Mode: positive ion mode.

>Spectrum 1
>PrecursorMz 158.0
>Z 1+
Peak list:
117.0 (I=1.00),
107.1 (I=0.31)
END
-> Likely inorganic or metal-containing ion. This scan alone may not settle the call. (p = 0.78). It comes off at 220 s. CE 35.

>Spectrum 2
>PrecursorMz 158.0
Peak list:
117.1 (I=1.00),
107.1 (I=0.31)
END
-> Likely inorganic or metal-containing ion. This scan alone may not settle the call. (p = 0.78). It comes off at 230 s. CE 35.

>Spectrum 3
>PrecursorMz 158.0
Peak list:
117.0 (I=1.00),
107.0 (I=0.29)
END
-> Likely inorganic or metal-containing ion. This scan alone may not settle the call. (p = 0.78). It comes off at 184 s. CE 35.

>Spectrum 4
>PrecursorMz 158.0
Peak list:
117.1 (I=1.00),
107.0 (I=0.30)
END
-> Likely inorganic or metal-containing ion. This scan alone may not settle the call. (p = 0.78). It comes off at 218 s. CE 35.

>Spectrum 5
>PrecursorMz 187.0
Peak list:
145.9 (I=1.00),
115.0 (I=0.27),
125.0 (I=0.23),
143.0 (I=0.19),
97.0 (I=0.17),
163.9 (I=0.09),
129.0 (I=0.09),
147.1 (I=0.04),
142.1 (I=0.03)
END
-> Likely inorganic or metal-containing ion. This scan alone may not settle the call. (p = 0.78). It comes off at 217 s. CE 35.

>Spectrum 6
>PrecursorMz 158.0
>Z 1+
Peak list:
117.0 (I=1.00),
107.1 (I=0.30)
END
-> Likely inorganic or metal-containing ion. This scan alone may not settle the call. (p = 0.78). It comes off at 209 s. CE 35.

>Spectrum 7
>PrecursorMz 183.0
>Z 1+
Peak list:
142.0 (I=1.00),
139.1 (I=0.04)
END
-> Likely inorganic or metal-containing ion. This scan alone may not settle the call. (p = 0.78). It comes off at 213 s. CE 35.

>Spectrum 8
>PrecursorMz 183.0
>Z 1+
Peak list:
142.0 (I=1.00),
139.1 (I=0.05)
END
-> Likely inorganic or metal-containing ion. This scan alone may not settle the call. (p = 0.78). It comes off at 210 s. CE 35.

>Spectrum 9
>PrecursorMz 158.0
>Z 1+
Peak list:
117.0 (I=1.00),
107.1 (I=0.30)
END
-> Likely inorganic or metal-containing ion. This scan alone may not settle the call. (p = 0.78). It comes off at 225 s. CE 35.

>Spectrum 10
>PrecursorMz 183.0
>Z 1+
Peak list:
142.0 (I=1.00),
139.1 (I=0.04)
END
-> Likely inorganic or metal-containing ion. (p = 0.65). It comes off at 190 s. CE 35.

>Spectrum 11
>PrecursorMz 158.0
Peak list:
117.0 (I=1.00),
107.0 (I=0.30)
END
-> Likely inorganic or metal-containing ion. This scan alone may not settle the call. (p = 0.78). It comes off at 228 s. CE 35.

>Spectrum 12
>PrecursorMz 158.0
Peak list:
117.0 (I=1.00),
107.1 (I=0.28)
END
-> Likely inorganic or metal-containing ion. This scan alone may not settle the call. (p = 0.78). It comes off at 186 s. CE 35.

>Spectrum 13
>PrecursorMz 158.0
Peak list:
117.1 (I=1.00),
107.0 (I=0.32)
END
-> Likely inorganic or metal-containing ion. This scan alone may not settle the call. (p = 0.77). It comes off at 222 s. CE 35.

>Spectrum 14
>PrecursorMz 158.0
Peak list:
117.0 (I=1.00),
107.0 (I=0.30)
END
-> Likely inorganic or metal-containing ion. This scan alone may not settle the call. (p = 0.78). It comes off at 212 s. CE 35.

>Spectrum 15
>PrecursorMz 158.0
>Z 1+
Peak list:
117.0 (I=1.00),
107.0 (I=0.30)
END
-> Likely inorganic or metal-containing ion. This scan alone may not settle the call. (p = 0.78). It comes off at 215 s. CE 35.

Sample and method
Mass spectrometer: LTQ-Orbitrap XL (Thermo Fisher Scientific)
This injection: blank or medium control
Title: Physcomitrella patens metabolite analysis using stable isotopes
